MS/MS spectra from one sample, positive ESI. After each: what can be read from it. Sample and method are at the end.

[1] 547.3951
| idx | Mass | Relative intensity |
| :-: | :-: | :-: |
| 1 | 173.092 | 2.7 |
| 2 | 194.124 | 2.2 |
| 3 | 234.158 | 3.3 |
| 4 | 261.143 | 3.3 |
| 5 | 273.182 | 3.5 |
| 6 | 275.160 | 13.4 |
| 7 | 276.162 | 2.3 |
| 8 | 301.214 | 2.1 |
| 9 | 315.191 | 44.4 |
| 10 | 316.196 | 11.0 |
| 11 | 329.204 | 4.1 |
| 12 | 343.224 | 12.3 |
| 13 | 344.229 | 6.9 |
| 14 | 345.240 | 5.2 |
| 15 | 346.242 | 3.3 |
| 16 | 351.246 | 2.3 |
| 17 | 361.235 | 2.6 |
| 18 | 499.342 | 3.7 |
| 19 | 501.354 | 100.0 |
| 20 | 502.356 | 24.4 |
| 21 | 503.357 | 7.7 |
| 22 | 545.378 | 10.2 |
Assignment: Precursor loses C2H6O to 501.354. Likely formula C33H54O6 ([M+H]+, ion C33H55O6+). This scan alone may not settle the call. Confidence 0.70. Eluted at 531 s.
Structure candidates for C33H54O6 [M+H]+, most likely first: 34% Tris(2-ethylhexyl)trimellitate, CCCCC(CC)COC(=O)c1ccc(C(=O)OCC(CC)CCCC)c(C(=O)OCC(CC)CCCC)c1; 16% trioctyl benzene-1,2,4-tricarboxylate, CCCCCCCCOC(=O)c1ccc(C(=O)OCCCCCCCC)c(C(=O)OCCCCCCCC)c1; 5% CCCCCC(C)COC(=O)c1ccc(C(=O)OCCC(C)CCCC)c(C(=O)OCCCCC(C)CC)c1; 3% tris(2-methylheptyl) benzene-1,2,4-tricarboxylate, CCCCCC(C)COC(=O)c1ccc(C(=O)OCC(C)CCCCC)c(C(=O)OCC(C)CCCCC)c1; 42% other

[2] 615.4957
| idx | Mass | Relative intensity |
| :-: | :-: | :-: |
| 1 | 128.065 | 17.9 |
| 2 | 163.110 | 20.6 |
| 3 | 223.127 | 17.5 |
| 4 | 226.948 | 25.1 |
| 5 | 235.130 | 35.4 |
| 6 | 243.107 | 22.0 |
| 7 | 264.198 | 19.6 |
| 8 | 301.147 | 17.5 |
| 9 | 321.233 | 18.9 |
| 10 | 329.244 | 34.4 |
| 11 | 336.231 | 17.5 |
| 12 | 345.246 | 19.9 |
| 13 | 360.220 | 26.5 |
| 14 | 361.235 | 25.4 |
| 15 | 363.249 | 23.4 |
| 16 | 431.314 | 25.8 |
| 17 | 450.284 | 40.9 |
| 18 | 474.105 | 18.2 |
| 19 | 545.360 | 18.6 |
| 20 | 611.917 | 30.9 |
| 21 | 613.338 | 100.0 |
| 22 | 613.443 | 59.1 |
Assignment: Ion formula probably C39H67O5+. This scan alone may not settle the call. Eluted at 682 s.

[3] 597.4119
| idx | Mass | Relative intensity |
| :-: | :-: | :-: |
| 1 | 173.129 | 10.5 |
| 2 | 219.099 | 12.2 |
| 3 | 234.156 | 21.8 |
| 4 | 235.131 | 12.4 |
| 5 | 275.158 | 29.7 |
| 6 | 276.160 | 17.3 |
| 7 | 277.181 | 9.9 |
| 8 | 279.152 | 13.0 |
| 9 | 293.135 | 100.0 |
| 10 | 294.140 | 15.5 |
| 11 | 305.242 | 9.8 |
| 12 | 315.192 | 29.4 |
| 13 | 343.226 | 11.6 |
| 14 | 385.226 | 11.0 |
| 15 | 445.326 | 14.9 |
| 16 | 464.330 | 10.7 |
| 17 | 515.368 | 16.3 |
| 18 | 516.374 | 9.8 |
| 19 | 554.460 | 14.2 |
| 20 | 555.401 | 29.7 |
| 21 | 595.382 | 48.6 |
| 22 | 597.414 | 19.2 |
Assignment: Precursor loses C2H2O to 555.401. Tentatively Cc1nccn1CCCCc1ccc(CC(=O)NC(CO)C(=O)NC(CCCCN)C(=O)NCCC2CCCCC2)cc1 or a related isomer (C33H52N6O4, [M+H]+). Confidence 0.68. Eluted at 599 s.
Structure candidates for C33H52N6O4 [M+H]+, most likely first: 68% Cc1nccn1CCCCc1ccc(CC(=O)NC(CO)C(=O)NC(CCCCN)C(=O)NCCC2CCCCC2)cc1; 32% other

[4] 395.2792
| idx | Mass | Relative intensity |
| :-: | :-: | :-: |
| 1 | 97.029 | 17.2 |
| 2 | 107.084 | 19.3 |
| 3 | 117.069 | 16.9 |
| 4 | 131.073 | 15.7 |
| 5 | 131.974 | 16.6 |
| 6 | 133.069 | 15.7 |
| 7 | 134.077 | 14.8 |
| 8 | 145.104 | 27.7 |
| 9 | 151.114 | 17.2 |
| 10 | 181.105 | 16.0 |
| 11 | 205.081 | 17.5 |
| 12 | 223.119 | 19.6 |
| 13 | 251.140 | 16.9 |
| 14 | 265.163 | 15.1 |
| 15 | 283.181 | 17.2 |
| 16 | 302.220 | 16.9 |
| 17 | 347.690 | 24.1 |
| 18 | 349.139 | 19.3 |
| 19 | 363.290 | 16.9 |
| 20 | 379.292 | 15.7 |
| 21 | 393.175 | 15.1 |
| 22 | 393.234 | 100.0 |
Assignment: Ion formula probably C23H39O5+. Eluted at 502 s.

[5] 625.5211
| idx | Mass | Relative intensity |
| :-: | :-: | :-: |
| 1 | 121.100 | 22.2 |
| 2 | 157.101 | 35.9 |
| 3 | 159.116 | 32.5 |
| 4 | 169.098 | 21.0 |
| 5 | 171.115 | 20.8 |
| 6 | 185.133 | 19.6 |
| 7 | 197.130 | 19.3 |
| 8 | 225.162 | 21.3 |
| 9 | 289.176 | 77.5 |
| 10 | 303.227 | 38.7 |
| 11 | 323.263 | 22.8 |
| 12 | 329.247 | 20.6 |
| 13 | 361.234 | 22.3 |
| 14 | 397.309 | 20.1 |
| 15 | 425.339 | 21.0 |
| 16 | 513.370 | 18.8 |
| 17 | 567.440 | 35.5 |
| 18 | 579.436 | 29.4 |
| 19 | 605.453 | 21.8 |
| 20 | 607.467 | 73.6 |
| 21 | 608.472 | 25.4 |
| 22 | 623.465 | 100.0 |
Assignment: Ion formula probably C41H69O4+. Eluted at 438 s.

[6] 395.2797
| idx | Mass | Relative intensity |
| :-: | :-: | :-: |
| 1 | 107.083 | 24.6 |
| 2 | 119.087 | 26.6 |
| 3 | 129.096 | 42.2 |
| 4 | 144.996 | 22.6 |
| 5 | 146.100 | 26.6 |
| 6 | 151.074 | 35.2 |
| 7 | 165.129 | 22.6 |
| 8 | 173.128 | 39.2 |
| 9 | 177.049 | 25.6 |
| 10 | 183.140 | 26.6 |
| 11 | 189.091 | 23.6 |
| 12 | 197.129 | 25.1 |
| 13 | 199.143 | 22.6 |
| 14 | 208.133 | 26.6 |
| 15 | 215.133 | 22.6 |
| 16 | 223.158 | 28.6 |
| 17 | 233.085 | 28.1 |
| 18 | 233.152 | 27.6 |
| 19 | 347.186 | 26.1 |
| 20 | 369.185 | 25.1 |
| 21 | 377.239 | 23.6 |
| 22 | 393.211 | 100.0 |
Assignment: Ion formula probably C23H39O5+. Eluted at 456 s.

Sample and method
Organism: Cyanobacteria
Instrument: maXis
Preparation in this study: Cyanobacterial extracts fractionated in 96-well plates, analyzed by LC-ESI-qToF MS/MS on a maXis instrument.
Method: LC-ESI-qToF MS/MS, maXis
Dataset: Cyanobacteria
Accession: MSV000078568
